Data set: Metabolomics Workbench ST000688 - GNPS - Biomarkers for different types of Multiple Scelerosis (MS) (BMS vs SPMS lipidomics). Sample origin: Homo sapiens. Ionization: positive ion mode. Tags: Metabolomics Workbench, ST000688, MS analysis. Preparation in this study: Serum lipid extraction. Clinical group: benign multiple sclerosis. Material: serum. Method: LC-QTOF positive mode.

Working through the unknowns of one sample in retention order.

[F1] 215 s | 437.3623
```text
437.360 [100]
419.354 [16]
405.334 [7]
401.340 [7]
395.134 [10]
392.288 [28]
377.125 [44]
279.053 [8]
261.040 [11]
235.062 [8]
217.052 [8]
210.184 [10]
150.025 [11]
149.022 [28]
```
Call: Mass differences fit CH4O to 405.334, 2 H2O to 401.340.

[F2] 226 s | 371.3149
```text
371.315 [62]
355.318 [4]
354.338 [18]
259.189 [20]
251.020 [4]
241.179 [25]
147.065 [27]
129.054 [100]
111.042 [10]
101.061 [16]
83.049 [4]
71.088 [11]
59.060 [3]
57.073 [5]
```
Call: [M+H]+ of C22H42O4; best candidate, uncertain: Di(2-ethylhexyl) adipate, CCCCC(CC)COC(=O)CCCCC(=O)OCC(CC)CCCC. Likely class: Fatty Acyls. A better scan would help confirm this. Confidence 0.65.
Structure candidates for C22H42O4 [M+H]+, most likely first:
Di(2-ethylhexyl) adipate, CCCCC(CC)COC(=O)CCCCC(=O)OCC(CC)CCCC (65%)
Dioctyl adipate, CCCCCCCCOC(=O)CCCCC(=O)OCCCCCCCC (9%)
other (26%)
Peaks:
m/z 129.054 C6H9O3+
m/z 147.065 C6H11O4+
m/z 241.179 C14H25O3+
m/z 259.189 C14H27O4+
m/z 371.315 C22H43O4+ precursor

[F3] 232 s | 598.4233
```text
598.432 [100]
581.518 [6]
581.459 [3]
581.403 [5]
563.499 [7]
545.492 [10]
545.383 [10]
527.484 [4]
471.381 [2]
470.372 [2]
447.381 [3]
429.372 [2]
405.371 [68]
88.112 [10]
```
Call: Fragments with one fitting formula: 88.112 C5H14N+. Candidate ion formulas, none certain: C40H56NO3+ (score 0.15, explains 56%).

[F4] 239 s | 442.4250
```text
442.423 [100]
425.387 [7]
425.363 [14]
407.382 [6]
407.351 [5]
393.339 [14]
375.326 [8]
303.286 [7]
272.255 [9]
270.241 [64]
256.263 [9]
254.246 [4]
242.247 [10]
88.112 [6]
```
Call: Ion formula probably C27H56NO3+. A better scan would help confirm this. Confidence 0.82.
Peaks:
m/z 88.112 C5H14N+
m/z 242.247 C15H32NO+
m/z 254.246 C16H32NO+
m/z 256.263 C16H34NO+
m/z 270.241 C16H32NO2+
m/z 442.423 C27H56NO3+ precursor

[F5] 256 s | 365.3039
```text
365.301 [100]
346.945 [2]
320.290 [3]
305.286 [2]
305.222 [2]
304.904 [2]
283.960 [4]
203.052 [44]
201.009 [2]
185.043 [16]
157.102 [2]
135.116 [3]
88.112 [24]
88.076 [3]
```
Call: Fragments with one fitting formula: 88.112 C5H14N+, 88.076 C4H10NO+.

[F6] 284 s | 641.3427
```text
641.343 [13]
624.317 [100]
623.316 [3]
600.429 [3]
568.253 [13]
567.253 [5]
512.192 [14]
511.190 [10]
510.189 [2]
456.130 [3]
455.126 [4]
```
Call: Mass differences fit NH3 to 624.317.

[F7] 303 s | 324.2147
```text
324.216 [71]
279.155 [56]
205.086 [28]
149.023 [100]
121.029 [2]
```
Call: Ion formula probably C18H30NO4+. Likely class: Benzene and substituted derivatives. A better scan would help confirm this. Confidence 0.90.
Structure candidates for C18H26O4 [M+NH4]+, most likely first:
Dipentyl phthalate, CCCCCOC(=O)c1ccccc1C(=O)OCCCCC (28%)
other (72%)
Peaks:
m/z 149.023 C8H5O3+
m/z 324.216 C18H30NO4+ precursor

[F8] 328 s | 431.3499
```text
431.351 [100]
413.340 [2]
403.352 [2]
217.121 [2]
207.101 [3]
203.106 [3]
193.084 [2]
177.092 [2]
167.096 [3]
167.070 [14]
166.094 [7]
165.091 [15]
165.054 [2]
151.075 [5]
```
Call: Mass differences fit H2O to 413.340. Candidate ion formulas, none certain: C23H47N2O5+ (score 0.12, explains 73%).

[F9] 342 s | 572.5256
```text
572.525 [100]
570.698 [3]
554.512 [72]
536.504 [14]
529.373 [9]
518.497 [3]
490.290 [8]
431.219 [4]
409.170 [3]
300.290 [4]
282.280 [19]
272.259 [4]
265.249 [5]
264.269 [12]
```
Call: Likely formula C34H69NO5 ([M+H]+, ion C34H70NO5+). Likely class: Sphingolipids. Confidence 0.94.
Peaks:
m/z 264.269 C18H34N+
m/z 272.259 C16H34NO2+
m/z 282.280 C18H36NO+
m/z 300.290 C18H38NO2+
m/z 536.504 C34H66NO3+ loss of 2 H2O
m/z 554.512 C34H68NO4+ loss of H2O
m/z 572.525 C34H70NO5+ precursor

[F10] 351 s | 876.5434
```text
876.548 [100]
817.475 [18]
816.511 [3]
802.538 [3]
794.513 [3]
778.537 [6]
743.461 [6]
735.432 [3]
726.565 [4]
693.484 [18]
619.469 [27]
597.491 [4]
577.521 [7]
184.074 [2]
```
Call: Ion formula probably C50H80NNaO8P+. A better scan would help confirm this. Confidence 0.71.
Peaks:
m/z 184.074 C12H10NO+
m/z 735.432 C42H65NaO7P+
m/z 817.475 C47H71NaO8P+ loss of C3H9N
m/z 876.548 C50H80NNaO8P+ precursor

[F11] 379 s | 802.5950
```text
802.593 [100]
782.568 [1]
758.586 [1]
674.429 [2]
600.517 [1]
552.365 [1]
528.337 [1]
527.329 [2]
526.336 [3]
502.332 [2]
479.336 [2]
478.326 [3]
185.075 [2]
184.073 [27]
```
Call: Likely the lipid PC 36:2;O (C44H84NO9P, [M+H]+). A better scan would help confirm this. Confidence 0.84.
Peaks:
m/z 184.073 C5H15NO4P+
m/z 478.326 C24H49NO6P+
m/z 479.336 C28H47O6+
m/z 552.365 C27H55NO8P+
m/z 802.593 C44H85NO9P+ precursor

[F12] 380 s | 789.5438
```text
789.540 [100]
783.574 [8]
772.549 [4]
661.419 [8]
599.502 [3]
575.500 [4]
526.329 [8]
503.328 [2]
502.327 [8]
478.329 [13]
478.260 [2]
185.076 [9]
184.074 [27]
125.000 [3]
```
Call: Tentatively the lipid PS 36:2 (C42H78NO10P, [M+H]+). What was isolated is the M+1 isotope of that ion. Confidence 0.65.

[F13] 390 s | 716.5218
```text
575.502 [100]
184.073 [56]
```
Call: Ion formula probably C39H75NO8P+. Likely class: Glycerophospholipids. Confidence 0.87.
Peaks:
m/z 184.073 C5H15NO4P+
m/z 575.502 C37H67O4+

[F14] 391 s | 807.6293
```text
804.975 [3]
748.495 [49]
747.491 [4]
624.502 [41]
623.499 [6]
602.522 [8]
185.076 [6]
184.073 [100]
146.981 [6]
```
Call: Tentatively the lipid SM 42:5;O2 (C47H87N2O6P, [M+H]+). Confidence 0.69.
Peaks:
m/z 184.073 C5H15NO4P+

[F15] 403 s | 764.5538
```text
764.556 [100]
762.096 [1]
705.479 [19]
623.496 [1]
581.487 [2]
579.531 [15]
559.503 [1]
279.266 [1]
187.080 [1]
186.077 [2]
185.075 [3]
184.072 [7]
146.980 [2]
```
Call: Likely the lipid PC O-34:3 (C42H80NO7P, [M+Na]+). Another ion of the same compound would help confirm this. Confidence 0.75.
Peaks:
m/z 186.077 C8H12NO4+
m/z 705.479 C39H71NaO7P+ loss of C3H9N
m/z 764.556 C42H80NNaO7P+ precursor

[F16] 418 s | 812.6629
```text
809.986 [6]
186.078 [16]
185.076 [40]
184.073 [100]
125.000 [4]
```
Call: Ion formula probably C46H91N3O6P+. Another ion of the same compound would help confirm this. Confidence 0.78.
Peaks:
m/z 184.073 C5H15NO4P+

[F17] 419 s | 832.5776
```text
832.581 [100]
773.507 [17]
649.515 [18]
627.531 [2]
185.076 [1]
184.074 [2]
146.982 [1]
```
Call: Likely formula C46H84NO8P ([M+Na]+, ion C46H84NNaO8P+). Likely class: Glycerophospholipids. Confidence 0.80.
Peaks:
m/z 146.982 C2H5NaO4P+
m/z 773.507 C43H75NaO8P+ loss of C3H9N
m/z 832.581 C46H84NNaO8P+ precursor

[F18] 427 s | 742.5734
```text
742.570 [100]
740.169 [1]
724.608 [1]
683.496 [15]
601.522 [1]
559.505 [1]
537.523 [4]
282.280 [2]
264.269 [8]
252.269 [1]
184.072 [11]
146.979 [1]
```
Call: Tentatively the lipid PC O-34:3 (C42H80NO7P, [M+H]+). Confidence 0.67.
Peaks:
m/z 184.072 C5H15NO4P+
m/z 252.269 C17H34N+
m/z 264.269 C18H34N+
m/z 282.280 C18H36NO+
m/z 537.523 C35H69O3+
m/z 559.505 C37H67O3+
m/z 601.522 C39H69O4+
m/z 683.496 C39H72O7P+ loss of C3H9N
m/z 742.570 C42H81NO7P+ precursor

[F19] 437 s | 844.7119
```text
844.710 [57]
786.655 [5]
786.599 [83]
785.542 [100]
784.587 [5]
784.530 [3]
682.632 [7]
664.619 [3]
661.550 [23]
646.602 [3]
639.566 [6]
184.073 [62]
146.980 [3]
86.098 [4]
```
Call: Ion formula probably C49H99NO7P+.

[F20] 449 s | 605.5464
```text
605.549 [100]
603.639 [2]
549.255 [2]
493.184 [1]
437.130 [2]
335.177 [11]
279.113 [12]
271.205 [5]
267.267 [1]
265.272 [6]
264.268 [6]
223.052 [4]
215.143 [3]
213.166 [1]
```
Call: Unassigned.

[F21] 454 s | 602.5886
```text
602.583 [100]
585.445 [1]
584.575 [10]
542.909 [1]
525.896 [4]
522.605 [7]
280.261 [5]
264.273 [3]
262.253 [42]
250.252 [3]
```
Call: Candidate ion formulas, none certain: C40H76NO2+ (score 0.91, explains 49%). If C40H76NO2+: fragments: 584.575 C40H74NO+, 262.253 C18H32N+, 250.252 C17H32N+.

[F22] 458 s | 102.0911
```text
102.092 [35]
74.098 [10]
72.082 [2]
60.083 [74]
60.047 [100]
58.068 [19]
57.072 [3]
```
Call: Ion formula probably C5H12NO+.

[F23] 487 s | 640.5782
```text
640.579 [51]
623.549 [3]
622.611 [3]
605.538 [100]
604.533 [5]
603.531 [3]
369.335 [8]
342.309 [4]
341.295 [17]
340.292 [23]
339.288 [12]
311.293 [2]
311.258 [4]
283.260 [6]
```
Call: Ion formula probably C39H76NO5+. What was isolated is the M+2 isotope of that ion. Confidence 0.83.

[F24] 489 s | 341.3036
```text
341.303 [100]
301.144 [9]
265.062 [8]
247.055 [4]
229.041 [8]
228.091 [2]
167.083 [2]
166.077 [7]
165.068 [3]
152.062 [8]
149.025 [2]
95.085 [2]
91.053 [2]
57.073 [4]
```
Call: Ion formula probably C21H41O3+. The call may need more than this one scan.

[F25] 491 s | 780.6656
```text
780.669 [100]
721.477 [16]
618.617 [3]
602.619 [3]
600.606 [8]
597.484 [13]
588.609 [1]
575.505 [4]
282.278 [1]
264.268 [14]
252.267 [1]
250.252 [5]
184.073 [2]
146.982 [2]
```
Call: The ion is C47H90NO7+. Confidence 0.97.
Peaks:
m/z 184.073 C9H12O4+•
m/z 250.252 C17H32N+
m/z 252.267 C17H34N+
m/z 264.268 C18H34N+
m/z 282.278 C18H36NO+
m/z 575.505 C37H67O4+
m/z 588.609 C40H78NO+
m/z 600.606 C41H78NO+
m/z 602.619 C41H80NO+
m/z 618.617 C41H80NO2+
m/z 780.669 C47H90NO7+ precursor

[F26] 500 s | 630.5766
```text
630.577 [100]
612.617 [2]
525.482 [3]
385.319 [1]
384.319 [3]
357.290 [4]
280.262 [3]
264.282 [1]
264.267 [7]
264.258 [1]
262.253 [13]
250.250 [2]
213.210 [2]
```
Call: Tentatively the lipid Cer 39:1;O2 (C39H77NO3, [M+Na]+). Another ion of the same compound would help confirm this. Confidence 0.53.
Peaks:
m/z 250.250 C15H33NNa+
m/z 262.253 C18H32N+
m/z 630.577 C39H77NNaO3+ precursor

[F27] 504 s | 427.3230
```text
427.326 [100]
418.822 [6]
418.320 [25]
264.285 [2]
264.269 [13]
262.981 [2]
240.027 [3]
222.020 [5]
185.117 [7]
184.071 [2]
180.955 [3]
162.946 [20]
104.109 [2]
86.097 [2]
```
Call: Fragments with one fitting formula: 86.097 C5H12N+.

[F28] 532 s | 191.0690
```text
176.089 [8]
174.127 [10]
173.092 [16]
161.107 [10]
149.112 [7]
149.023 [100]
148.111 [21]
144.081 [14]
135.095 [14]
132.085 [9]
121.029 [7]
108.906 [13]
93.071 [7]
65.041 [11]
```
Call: Mass differences fit C3H6 to 149.023.

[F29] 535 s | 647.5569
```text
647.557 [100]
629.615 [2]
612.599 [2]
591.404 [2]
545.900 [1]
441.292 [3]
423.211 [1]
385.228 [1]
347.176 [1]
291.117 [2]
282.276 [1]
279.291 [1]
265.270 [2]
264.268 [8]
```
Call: The ion is C39H76NaO5+. Another ion of the same compound would help confirm this.
